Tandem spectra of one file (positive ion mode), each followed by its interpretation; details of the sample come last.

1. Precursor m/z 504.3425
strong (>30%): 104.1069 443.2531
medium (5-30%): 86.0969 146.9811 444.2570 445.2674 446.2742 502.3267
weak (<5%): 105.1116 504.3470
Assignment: Ion formula C24H52NNaO6P+; adduct and structure open. Another ion of the same compound would help confirm this. Much of the strong signal is not assigned to this ion. Eluted at 7.2 min.

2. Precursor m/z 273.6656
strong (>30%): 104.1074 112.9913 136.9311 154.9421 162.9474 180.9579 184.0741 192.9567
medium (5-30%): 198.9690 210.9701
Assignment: Likely inorganic or metal-containing ion. Eluted at 7.3 min.

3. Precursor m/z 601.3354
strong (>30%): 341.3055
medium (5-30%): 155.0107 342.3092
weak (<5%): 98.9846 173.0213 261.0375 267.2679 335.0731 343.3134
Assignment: Likely the lipid LPI 18:0 (C27H53O12P, [M+H]+). Eluted at 7.4 min.
Peak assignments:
- 155.0107 = C3H8O5P+
- 341.3055 = C21H41O3+

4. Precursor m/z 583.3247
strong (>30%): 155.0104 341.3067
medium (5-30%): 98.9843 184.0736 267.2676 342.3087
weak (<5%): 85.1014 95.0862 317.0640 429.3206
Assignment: Likely the lipid LPI 18:0 (C27H53O12P, [M+H-H2O]+). Eluted at 7.4 min.
Peak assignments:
- 85.1014 = C6H13+
- 95.0862 = C7H11+
- 98.9843 = H4O4P+
- 155.0104 = C3H8O5P+
- 317.0640 = C9H18O10P+
- 341.3067 = C21H41O3+

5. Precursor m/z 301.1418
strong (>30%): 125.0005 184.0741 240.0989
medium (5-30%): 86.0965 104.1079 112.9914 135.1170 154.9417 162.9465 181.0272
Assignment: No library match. No confident formula. Fragments with one fitting formula: 135.1170 C10H15+, 104.1079 C5H14NO+, 86.0965 C5H12N+. Often a marker: 104.1079 (choline); isomers are possible. Eluted at 7.5 min.

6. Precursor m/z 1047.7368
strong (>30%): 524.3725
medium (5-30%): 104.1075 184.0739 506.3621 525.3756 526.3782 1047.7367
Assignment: Ion formula C52H109N2O14P2+; adduct and structure open. Much of the strong signal is not assigned to this ion. Eluted at 7.6 min.

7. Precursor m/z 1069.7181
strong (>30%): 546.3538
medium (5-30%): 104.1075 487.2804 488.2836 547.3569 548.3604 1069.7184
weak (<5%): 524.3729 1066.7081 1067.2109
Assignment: Ion formula C52H108N2NaO14P2+; adduct and structure open. Much of the strong signal is not assigned to this ion. Eluted at 7.6 min.

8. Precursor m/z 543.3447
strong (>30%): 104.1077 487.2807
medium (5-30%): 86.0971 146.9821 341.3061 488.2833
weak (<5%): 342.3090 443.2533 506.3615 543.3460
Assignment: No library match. No confident formula. Fragments with one fitting formula: 104.1077 C5H14NO+, 86.0971 C5H12N+. Often a marker: 104.1077 (choline); isomers are possible. Eluted at 7.6 min.

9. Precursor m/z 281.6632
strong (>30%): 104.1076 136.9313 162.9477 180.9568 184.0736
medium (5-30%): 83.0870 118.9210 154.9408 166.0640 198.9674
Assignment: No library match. No confident formula. Eluted at 7.6 min.

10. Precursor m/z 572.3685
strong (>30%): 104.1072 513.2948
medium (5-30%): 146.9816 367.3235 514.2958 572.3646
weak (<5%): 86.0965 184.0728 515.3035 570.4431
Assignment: Ion formula C28H56NNaO7P+; adduct and structure open. Eluted at 7.7 min.

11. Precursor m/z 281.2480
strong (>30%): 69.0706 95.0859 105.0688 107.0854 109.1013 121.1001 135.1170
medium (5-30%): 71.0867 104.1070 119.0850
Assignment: A weak lead: FA 18:2, C18H32O2, [M+H]+. This scan alone may not settle the call. Eluted at 7.8 min.
Peak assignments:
- 69.0706 = C5H9+
- 71.0867 = C5H11+
- 95.0859 = C7H11+
- 107.0854 = C8H11+
- 109.1013 = C8H13+
- 119.0850 = C9H11+
- 135.1170 = C10H15+

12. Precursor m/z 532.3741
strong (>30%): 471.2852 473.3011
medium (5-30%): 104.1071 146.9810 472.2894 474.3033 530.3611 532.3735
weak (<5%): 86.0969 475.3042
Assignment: A weak lead: LPC O-18:0, C26H56NO6P, [M+Na]+. Eluted at 7.8 min.
Peak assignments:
- 104.1071 = C5H14NO+
- 473.3011 = C23H47NaO6P+ loss of C3H9N
- 532.3735 = C26H56NNaO6P+ precursor

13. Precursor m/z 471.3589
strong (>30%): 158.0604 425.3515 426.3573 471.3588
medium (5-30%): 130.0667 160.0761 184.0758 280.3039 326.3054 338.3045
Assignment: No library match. No confident formula. Eluted at 7.8 min.

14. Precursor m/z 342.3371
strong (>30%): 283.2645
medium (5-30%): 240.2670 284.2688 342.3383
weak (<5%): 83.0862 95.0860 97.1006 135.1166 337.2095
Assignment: Tentatively hexadecanoylcholine, CCCCCCCCCCCCCCCC(=O)OCC[N+](C)(C)C or a related isomer (C21H44NO2, [M]+). Likely class: Organonitrogen compounds. Eluted at 7.9 min.
Ranked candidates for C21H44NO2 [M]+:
- hexadecanoylcholine, CCCCCCCCCCCCCCCC(=O)OCC[N+](C)(C)C (66%)
- not listed (34%)
Peak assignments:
- 283.2645 = C18H35O2+ loss of C3H9N
- 342.3383 = C21H44NO2+ precursor

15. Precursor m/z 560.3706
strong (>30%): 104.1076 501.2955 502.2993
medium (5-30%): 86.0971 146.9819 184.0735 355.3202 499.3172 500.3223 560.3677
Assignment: A weak lead: LPC 19:0, C27H56NO7P, [M+Na]+. Eluted at 7.9 min.
Peak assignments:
- 86.0971 = C5H12N+
- 104.1076 = C5H14NO+
- 146.9819 = C2H5NaO4P+
- 499.3172 = C25H49NaO6P+ loss of C2H7NO
- 501.2955 = C24H47NaO7P+ loss of C3H9N
- 560.3677 = C27H56NNaO7P+ precursor

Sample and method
Species: Homo sapiens
Acquired on: maXis
Preparation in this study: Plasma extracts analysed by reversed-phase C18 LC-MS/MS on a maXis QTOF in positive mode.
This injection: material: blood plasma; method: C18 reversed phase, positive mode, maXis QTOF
Study: ONR - Human-Plasma - QTOF
Accession: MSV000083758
